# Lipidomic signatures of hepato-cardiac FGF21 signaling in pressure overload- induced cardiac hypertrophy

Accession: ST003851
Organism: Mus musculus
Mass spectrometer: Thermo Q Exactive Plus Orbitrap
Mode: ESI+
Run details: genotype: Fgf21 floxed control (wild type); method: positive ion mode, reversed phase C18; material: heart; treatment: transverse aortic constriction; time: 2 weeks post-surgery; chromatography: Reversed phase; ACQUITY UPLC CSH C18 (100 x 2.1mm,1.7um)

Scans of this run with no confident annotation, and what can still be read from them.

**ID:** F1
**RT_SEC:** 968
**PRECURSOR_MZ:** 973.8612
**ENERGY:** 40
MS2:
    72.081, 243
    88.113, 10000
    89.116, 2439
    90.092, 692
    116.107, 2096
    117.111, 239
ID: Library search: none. No confident formula. Fragments with one fitting formula: 90.092 C4H12NO+, 88.113 C5H14N+. The spectrum may be mixed.

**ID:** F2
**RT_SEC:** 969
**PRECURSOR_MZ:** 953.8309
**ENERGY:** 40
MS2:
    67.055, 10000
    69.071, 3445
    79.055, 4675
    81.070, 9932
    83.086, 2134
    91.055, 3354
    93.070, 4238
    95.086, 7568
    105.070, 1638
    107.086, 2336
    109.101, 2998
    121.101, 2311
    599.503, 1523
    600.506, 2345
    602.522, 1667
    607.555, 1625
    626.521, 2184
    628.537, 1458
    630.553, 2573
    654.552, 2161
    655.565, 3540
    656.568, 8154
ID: Ion formula probably C61H110NO6+.

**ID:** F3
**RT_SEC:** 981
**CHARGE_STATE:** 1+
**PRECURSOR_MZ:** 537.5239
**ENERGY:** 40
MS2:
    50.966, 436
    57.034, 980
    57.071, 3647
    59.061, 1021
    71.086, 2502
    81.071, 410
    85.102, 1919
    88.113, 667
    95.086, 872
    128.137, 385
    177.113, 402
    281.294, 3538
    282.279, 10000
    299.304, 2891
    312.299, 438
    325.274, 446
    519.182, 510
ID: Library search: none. No confident formula. Fragments with one fitting formula: 95.086 C7H11+, 88.113 C5H14N+, 85.102 C6H13+, 71.086 C5H11+, 59.061 C2H7N2+, 57.071 C4H9+, 57.034 C3H5O+.

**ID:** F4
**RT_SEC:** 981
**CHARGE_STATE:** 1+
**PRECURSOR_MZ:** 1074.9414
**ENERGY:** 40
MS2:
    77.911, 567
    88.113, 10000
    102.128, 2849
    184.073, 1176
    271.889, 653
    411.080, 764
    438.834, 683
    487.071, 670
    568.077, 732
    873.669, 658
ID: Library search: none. No confident formula. Fragments with one fitting formula: 102.128 C6H16N+, 88.113 C5H14N+.

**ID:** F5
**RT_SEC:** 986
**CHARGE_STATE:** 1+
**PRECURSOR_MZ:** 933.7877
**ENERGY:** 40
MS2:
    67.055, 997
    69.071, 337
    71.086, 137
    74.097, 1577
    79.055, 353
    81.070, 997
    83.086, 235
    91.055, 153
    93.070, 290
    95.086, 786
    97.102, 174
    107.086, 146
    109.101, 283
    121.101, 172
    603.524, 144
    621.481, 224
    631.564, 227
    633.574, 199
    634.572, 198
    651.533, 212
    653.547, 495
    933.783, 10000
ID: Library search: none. No confident formula. Fragments with one fitting formula: 121.101 C9H13+, 109.101 C8H13+, 107.086 C8H11+, 97.102 C7H13+, 95.086 C7H11+, 93.070 C7H9+, 91.055 C7H7+, 83.086 C6H11+, 81.070 C6H9+, 79.055 C6H7+, 74.097 C4H12N+, 71.086 C5H11+, 69.071 C5H9+, 67.055 C5H7+.

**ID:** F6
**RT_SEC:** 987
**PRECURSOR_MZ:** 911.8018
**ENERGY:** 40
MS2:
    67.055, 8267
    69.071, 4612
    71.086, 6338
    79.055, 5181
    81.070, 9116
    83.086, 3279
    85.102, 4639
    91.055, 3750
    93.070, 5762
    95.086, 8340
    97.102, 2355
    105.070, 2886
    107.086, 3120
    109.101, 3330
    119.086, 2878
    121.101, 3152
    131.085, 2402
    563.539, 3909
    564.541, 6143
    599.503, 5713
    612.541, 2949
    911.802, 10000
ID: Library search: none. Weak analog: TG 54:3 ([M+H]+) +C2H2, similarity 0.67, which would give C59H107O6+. No confident formula. Fragments with one fitting formula: 131.085 C10H11+, 121.101 C9H13+, 119.086 C9H11+, 109.101 C8H13+, 107.086 C8H11+, 105.070 C8H9+, 97.102 C7H13+, 95.086 C7H11+, 93.070 C7H9+, 91.055 C7H7+, 85.102 C6H13+, 83.086 C6H11+, 81.070 C6H9+, 79.055 C6H7+, 71.086 C5H11+, 69.071 C5H9+, 67.055 C5H7+. The spectrum may be mixed.

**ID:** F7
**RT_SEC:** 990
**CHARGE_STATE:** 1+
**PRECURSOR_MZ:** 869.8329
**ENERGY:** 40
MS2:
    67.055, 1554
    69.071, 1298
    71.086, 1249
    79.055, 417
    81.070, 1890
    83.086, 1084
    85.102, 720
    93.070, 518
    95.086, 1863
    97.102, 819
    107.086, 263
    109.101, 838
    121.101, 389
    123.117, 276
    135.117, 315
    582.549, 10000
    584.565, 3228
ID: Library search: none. No confident formula. Fragments with one fitting formula: 109.101 C8H13+, 97.102 C7H13+, 95.086 C7H11+, 93.070 C7H9+, 85.102 C6H13+, 83.086 C6H11+, 81.070 C6H9+, 71.086 C5H11+, 69.071 C5H9+, 67.055 C5H7+.

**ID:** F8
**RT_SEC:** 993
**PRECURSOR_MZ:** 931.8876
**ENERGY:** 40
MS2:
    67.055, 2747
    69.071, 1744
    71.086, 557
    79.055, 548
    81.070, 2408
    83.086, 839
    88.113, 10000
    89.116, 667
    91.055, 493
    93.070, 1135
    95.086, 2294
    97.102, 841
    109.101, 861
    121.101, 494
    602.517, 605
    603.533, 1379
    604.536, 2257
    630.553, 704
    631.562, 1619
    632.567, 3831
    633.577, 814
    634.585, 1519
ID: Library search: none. No confident formula. Fragments with one fitting formula: 109.101 C8H13+, 97.102 C7H13+, 95.086 C7H11+, 93.070 C7H9+, 88.113 C5H14N+, 83.086 C6H11+, 81.070 C6H9+, 79.055 C6H7+, 71.086 C5H11+, 69.071 C5H9+, 67.055 C5H7+.

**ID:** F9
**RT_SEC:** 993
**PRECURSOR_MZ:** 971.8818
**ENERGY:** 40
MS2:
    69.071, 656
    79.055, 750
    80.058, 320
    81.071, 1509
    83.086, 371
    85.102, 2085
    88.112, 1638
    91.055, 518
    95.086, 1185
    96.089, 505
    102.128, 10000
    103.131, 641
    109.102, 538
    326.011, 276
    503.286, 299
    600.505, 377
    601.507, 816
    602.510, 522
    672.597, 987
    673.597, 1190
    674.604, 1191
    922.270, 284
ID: Ion formula probably C62H116NO6+. What was isolated is the M+1 isotope of that ion.

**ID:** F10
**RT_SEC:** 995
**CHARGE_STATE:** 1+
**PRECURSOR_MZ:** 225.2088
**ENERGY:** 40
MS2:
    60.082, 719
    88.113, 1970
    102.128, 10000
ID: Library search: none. No confident formula. Fragments with one fitting formula: 102.128 C6H16N+, 88.113 C5H14N+, 60.082 C3H10N+.

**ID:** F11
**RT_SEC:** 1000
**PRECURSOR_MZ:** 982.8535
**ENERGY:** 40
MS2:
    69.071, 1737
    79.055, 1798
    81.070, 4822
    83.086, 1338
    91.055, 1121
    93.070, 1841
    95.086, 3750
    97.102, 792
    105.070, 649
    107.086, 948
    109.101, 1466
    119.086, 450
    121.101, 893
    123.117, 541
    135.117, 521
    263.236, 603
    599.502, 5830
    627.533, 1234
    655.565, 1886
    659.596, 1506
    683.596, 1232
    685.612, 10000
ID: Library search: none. No confident formula. Fragments with one fitting formula: 135.117 C10H15+, 123.117 C9H15+, 121.101 C9H13+, 109.101 C8H13+, 107.086 C8H11+, 105.070 C8H9+, 97.102 C7H13+, 95.086 C7H11+, 93.070 C7H9+, 91.055 C7H7+, 83.086 C6H11+, 81.070 C6H9+, 79.055 C6H7+, 69.071 C5H9+. The spectrum may be mixed.

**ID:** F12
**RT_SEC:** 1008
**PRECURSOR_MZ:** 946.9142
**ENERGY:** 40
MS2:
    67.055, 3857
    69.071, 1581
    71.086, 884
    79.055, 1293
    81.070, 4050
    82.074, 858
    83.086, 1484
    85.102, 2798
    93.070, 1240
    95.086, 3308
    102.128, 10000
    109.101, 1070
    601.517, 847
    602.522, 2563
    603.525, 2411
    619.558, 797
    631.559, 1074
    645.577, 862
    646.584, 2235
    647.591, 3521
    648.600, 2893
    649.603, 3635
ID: Ion formula probably C61H120NO5+. This ion alone may not settle the call. The spectrum may be mixed.
Fragment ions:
  67.055: C5H7+
  69.071: C5H9+
  71.086: C5H11+
  79.055: C6H7+
  81.070: C6H9+
  83.086: C6H11+
  85.102: C6H13+
  93.070: C7H9+
  95.086: C7H11+
  102.128: C6H16N+
  109.101: C8H13+
  647.591: C41H77NO4+•

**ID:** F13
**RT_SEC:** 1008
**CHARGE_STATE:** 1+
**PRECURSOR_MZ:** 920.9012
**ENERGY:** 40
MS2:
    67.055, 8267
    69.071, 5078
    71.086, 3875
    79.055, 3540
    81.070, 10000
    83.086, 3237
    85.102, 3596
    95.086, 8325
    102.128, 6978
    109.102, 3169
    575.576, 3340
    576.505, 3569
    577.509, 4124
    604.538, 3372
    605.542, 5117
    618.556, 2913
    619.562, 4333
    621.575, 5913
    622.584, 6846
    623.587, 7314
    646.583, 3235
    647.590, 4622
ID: Ion formula probably C59H118NO5+. The spectrum may be mixed.
Fragment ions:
  67.055: C5H7+
  69.071: C5H9+
  71.086: C5H11+
  79.055: C6H7+
  81.070: C6H9+
  83.086: C6H11+
  85.102: C6H13+
  95.086: C7H11+
  109.102: C8H13+
  575.576: C39H75O2+

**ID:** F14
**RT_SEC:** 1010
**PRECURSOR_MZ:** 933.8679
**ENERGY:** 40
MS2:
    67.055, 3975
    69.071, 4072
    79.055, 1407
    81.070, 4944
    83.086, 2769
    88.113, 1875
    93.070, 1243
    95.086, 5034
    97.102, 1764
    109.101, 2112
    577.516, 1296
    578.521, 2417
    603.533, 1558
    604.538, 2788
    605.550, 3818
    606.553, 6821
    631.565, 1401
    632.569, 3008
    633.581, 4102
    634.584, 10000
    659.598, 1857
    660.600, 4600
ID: Composition C59H114NO6+; not identified further. What was isolated is the M+1 isotope of that ion. The spectrum may be mixed.

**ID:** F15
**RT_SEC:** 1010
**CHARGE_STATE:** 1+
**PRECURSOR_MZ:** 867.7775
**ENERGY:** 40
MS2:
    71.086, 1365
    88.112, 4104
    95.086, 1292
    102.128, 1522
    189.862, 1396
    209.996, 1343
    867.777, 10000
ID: Composition C55H104NaO5+; not identified further. This ion alone may not settle the call.

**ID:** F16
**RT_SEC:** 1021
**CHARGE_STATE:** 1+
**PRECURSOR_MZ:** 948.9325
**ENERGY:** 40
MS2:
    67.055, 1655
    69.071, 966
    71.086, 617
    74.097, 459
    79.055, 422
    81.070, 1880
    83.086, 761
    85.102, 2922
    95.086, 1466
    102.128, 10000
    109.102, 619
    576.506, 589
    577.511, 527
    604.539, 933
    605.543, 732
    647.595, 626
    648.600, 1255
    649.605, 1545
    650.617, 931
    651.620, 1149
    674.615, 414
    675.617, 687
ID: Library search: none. No confident formula. Fragments with one fitting formula: 109.102 C8H13+, 102.128 C6H16N+, 95.086 C7H11+, 85.102 C6H13+, 83.086 C6H11+, 81.070 C6H9+, 71.086 C5H11+, 69.071 C5H9+, 67.055 C5H7+. The spectrum may be mixed.

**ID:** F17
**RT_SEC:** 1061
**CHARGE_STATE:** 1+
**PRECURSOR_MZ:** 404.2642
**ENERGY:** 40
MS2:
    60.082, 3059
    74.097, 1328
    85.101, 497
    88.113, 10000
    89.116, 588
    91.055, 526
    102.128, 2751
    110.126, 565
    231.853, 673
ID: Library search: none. Formula candidates: C20H38NO7+ (score 0.83, explains 80%). Under C20H38NO7+: fragments: 91.055 C7H7+, 85.101 C6H13+.

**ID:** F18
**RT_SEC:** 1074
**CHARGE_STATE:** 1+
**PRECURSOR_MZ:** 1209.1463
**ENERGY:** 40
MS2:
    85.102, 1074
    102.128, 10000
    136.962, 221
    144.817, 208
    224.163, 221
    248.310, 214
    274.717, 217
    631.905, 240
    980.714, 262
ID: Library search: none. No confident formula. Fragments with one fitting formula: 102.128 C6H16N+, 85.102 C6H13+.

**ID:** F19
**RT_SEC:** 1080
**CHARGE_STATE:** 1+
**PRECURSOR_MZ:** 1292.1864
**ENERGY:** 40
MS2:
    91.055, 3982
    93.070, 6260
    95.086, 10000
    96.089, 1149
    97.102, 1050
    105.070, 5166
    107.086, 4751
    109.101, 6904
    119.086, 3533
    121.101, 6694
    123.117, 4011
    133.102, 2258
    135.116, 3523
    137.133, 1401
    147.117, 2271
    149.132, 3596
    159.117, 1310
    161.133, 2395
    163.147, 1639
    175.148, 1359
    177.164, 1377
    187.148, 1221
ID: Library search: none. No confident formula. Fragments with one fitting formula: 161.133 C12H17+, 159.117 C12H15+, 149.132 C11H17+, 147.117 C11H15+, 137.133 C10H17+, 133.102 C10H13+, 123.117 C9H15+, 121.101 C9H13+, 119.086 C9H11+, 109.101 C8H13+, 107.086 C8H11+, 105.070 C8H9+, 97.102 C7H13+, 95.086 C7H11+, 93.070 C7H9+, 91.055 C7H7+.

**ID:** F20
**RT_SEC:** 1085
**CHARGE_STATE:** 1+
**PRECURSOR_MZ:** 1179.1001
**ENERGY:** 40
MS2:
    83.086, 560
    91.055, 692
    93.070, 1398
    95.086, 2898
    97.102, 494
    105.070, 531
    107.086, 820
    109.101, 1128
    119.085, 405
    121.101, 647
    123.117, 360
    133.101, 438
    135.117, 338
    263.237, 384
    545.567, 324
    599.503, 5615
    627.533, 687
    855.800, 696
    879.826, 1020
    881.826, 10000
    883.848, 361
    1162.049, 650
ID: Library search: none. No confident formula. Fragments with one fitting formula: 121.101 C9H13+, 109.101 C8H13+, 107.086 C8H11+, 105.070 C8H9+, 95.086 C7H11+, 93.070 C7H9+, 91.055 C7H7+, 83.086 C6H11+.

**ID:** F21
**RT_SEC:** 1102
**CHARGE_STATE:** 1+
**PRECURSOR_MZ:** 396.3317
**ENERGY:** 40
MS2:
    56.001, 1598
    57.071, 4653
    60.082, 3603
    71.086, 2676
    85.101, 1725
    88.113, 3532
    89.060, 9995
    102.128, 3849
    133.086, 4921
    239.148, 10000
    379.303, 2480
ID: Composition C20H46NO6+; not identified further.
Fragment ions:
  57.071: C4H9+
  71.086: C5H11+
  85.101: C6H13+
  89.060: C4H9O2+
  133.086: C6H13O3+
